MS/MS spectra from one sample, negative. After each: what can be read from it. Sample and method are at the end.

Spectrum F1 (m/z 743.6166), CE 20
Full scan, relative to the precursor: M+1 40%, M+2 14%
(277.2179,34.0%) C18H29O2-
(279.2338,75.5%) C18H31O2-
(294.2222,73.6%) C18H30O3-•
(339.3234,100.0%)
Best ion formula, uncertain: C47H83O6-. This scan alone may not settle the call. RT = 345 s

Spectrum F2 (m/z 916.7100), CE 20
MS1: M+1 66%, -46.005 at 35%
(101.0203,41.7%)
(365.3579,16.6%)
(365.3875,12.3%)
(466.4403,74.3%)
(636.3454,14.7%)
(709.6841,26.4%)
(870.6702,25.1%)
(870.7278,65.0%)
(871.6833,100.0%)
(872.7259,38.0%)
Ion formula C51H98NO12-; adduct and structure open. This scan alone may not settle the call. RT = 346 s

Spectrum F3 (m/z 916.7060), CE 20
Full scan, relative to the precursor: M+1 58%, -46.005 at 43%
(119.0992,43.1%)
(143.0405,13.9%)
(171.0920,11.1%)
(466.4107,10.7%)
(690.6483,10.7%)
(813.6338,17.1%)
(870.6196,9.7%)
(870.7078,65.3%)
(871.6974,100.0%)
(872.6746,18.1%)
Best ion formula, uncertain: C51H99NO10P-. RT = 347 s

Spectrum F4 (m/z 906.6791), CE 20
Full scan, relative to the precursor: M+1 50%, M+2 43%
(179.0575,24.5%) C6H11O6-
(411.4067,9.0%)
(466.4220,93.2%) C30H57ClN-
(467.4240,29.3%)
(690.6421,13.2%) C44H84NO4-
(708.6624,32.7%)
(870.7029,92.9%) C50H96NO10- (loss of HCl)
(871.7140,52.5%)
(873.1074,10.6%)
(906.6823,100.0%) C50H97ClNO10- precursor
Tentatively the lipid HexCer 44:1;O4 (C50H97NO10, [M+Cl]-). This scan alone may not settle the call. RT = 347 s

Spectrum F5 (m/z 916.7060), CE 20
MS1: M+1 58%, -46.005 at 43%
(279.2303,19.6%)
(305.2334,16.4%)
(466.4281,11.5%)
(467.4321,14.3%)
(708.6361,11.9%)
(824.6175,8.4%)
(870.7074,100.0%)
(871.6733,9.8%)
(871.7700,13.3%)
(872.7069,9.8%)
Best ion formula, uncertain: C51H99NO10P-. RT = 348 s

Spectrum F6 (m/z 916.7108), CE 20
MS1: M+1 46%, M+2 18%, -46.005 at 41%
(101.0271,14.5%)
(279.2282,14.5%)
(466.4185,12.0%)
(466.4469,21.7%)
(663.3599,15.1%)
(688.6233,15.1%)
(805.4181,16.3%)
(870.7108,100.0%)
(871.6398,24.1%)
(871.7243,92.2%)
Ion formula C51H98NO12-; adduct and structure open. RT = 349 s

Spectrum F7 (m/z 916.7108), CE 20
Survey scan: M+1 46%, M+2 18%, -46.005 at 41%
(220.0551,100.0%)
(411.1290,17.8%)
(466.4296,23.7%) C29H56NO3-
(690.6117,21.2%)
(870.7068,68.7%) C50H96NO10- (loss of CH2O2)
(871.6893,81.3%) C50H95O11- (loss of CH3NO)
(872.6804,36.5%) C49H94NO11- (loss of C2H4O)
(872.7661,16.1%)
Best ion formula, uncertain: C51H98NO12-. RT = 349 s

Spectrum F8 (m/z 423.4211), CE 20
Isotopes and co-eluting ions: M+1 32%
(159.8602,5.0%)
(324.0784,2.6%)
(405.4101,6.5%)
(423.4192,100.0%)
C28H55O2-; most likely C28H56O2 as [M-H]-. No structure assigned. RT = 349 s

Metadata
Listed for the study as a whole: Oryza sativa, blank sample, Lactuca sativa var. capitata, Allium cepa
MS platform: Waters Xevo G2 Q-Tof
Run details: growth med: soil (promix and vermiculite); tissue: leaf, stem; organism: Cucumis melo; cultivar: Samuki shirouri
Project: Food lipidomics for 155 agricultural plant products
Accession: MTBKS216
